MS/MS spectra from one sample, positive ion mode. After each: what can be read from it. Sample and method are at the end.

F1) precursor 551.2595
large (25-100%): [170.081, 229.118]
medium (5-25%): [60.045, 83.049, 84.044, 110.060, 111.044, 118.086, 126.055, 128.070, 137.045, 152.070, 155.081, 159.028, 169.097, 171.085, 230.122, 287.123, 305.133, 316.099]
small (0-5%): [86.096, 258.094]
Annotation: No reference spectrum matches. No confident formula. Small ions: 118.086 C5H12NO2+, 84.044 C4H6NO+, 60.045 C2H6NO+. tR 0.4 min.

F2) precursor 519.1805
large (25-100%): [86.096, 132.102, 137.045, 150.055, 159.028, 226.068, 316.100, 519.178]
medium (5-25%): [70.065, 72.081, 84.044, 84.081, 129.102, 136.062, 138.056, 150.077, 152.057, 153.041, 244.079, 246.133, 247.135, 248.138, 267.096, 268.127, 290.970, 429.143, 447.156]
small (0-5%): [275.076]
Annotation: Tentatively (NAG)(NAM)-None, CC(=O)NC1C(OC2C(CO)OC(O)C(NC(C)=O)C2OC(C)C(=O)O)OC(CO)C(O)C1O (C19H32N2O13, [M+Na]+). Class: Organooxygen compounds. This scan alone may not settle the call. Estimated probability 0.65. tR 0.4 min.
Structure candidates for C19H32N2O13 [M+Na]+, most likely first: (NAG)(NAM)-None, CC(=O)NC1C(OC2C(CO)OC(O)C(NC(C)=O)C2OC(C)C(=O)O)OC(CO)C(O)C1O (0.65) | CC(=O)NC(C=O)C(OC(C)C(=O)O)C(OC1OC(CO)C(O)C(O)C1NC(C)=O)C(O)CO (0.08) | beta-MurNAc-(1->4)-GlcpNAc, CC(=O)NC1C(O)OC(CO)C(OC2OC(CO)C(O)C(OC(C)C(=O)O)C2NC(C)=O)C1O (0.03) | none of these (0.24)
Peak formulas, by exact mass: 519.178: C19H32N2NaO13+ (precursor) | 447.156: C16H28N2NaO11+ (loss of C3H4O2) | 316.100: C11H19NNaO8+ | 290.970: C5H4N2NaO11+ | 247.135: C18H17N+• | 246.133: C11H20NO5+ | 244.079: C8H15NNaO6+ | 226.068: C8H13NNaO5+ | 159.028: C6H7O5+ | 150.077: C5H12NO4+ | 150.055: C8H8NO2+ | 138.056: C7H8NO2+ | 137.045: C4H9O5+ | 132.102: C6H14NO2+ | 129.102: C6H13N2O+ | 86.096: C5H12N+ | 84.081: C5H10N+ | 84.044: C4H6NO+ | 72.081: C4H10N+ | 70.065: C4H8N+

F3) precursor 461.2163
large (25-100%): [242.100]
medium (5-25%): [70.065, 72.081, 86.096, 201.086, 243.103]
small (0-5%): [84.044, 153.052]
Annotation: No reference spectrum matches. No confident formula. Small ions: 86.096 C5H12N+, 72.081 C4H10N+, 70.065 C4H8N+. Commonly read as 86.096 (leucine or isoleucine immonium), though other structures fit. tR 0.6 min.

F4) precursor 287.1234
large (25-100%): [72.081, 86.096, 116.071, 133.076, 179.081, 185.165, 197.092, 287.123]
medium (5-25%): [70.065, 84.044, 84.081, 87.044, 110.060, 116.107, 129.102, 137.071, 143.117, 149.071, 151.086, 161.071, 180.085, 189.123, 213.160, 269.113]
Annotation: Ion C12H19N2O6+, likely [M+H]+ of C12H18N2O6; structure open. Estimated probability 0.77. tR 0.7 min.
Peak formulas, by exact mass: 287.123: C12H19N2O6+ (precursor) | 269.113: C12H17N2O5+ (loss of H2O) | 197.092: C9H13N2O3+ (loss of C3H6O3) | 189.123: C8H17N2O3+ (loss of C4H2O3) | 179.081: C9H11N2O2+ (loss of C3H8O4) | 161.071: C9H9N2O+ (loss of C3H10O5) | 151.086: C8H11N2O+ (loss of C4H8O5) | 149.071: C8H9N2O+ (loss of C4H10O5) | 143.117: C7H15N2O+ (loss of C5H4O5) | 137.071: C7H9N2O+ (loss of C5H10O5) | 133.076: C8H9N2+ (loss of C4H10O6) | 129.102: C6H13N2O+ (loss of C6H6O5) | 116.107: C6H14NO+ (loss of C6H5NO5) | 116.071: C5H10NO2+ (loss of C7H9NO4) | 110.060: C6H8NO+ (loss of C6H11NO5) | 87.044: C4H7O2+ | 86.096: C5H12N+ | 84.081: C5H10N+ | 84.044: C4H6NO+ | 72.081: C4H10N+ | 70.065: C4H8N+

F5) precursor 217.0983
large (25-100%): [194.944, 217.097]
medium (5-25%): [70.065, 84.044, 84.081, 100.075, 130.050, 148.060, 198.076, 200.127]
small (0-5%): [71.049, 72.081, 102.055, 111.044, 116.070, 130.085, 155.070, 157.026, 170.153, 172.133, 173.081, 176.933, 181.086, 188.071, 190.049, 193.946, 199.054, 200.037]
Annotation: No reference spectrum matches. No confident formula. Small ions: 116.070 C5H10NO2+, 102.055 C4H8NO2+, 84.081 C5H10N+, 84.044 C4H6NO+, 70.065 C4H8N+. Commonly read as 84.081 (lysine or pipecolate immonium), 84.044 (glutamate or glutamine fragment), 70.065 (proline immonium), though other structures fit. tR 0.8 min.

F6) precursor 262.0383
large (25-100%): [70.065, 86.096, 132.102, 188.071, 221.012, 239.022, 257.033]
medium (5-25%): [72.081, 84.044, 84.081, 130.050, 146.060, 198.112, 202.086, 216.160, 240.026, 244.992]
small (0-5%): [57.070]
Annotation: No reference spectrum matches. No confident formula. Small ions: 130.050 C5H8NO3+, 84.081 C5H10N+, 84.044 C4H6NO+, 72.081 C4H10N+, 70.065 C4H8N+. Commonly read as 84.044 (glutamate or glutamine fragment), 70.065 (proline immonium), though other structures fit. tR 1.3 min.

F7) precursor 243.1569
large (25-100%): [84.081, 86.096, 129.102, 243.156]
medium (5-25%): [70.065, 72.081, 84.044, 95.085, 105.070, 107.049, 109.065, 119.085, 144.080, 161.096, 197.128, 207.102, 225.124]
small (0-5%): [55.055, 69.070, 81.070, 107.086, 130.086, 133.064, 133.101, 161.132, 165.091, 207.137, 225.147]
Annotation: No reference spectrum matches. No confident formula. Small ions: 86.096 C5H12N+, 84.081 C5H10N+, 72.081 C4H10N+, 70.065 C4H8N+. Commonly read as 86.096 (leucine or isoleucine immonium), 84.081 (lysine or pipecolate immonium), 70.065 (proline immonium), though other structures fit. tR 1.7 min.

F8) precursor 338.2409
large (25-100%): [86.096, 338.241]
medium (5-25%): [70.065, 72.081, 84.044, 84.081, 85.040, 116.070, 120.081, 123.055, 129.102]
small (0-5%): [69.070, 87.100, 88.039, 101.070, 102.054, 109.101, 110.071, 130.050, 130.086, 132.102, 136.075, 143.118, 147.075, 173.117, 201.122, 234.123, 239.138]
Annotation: Best ion formula, uncertain: C16H33N3NaO3+. This ion alone may not settle the call. Estimated probability 0.72. tR 2.0 min.
Peak formulas, by exact mass: 338.241: C16H33N3NaO3+ (precursor) | 201.122: C9H17N2O3+ (loss of C7H16NNa) | 173.117: C9H17O3+ (loss of C7H16N3Na) | 147.075: C5H11N2O3+ (loss of C11H22NNa) | 143.118: C7H15N2O+ (loss of C9H18NNaO2) | 136.075: C8H10NO+ | 132.102: C6H14NO2+ | 130.086: C6H12NO2+ | 130.050: C5H8NO3+ | 129.102: C6H13N2O+ | 123.055: C6H7N2O+ | 120.081: C8H10N+ | 116.070: C5H10NO2+ | 110.071: C5H8N3+ | 109.101: C8H13+ | 102.054: C4H8NO2+ | 101.070: C4H9N2O+ | 88.039: C3H6NO2+ | 86.096: C5H12N+ | 85.040: C3H5N2O+ | 84.081: C5H10N+ | 84.044: C4H6NO+ | 72.081: C4H10N+ | 70.065: C4H8N+ | 69.070: C5H9+

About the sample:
Species: Mus musculus
Acquired on: Q Exactive
Study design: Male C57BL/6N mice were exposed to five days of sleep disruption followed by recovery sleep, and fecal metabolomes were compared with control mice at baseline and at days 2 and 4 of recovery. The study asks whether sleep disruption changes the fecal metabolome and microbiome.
Method: C18 UHPLC, Q Exactive, positive mode
Material: feces
Strain: C57BL/6N
Title: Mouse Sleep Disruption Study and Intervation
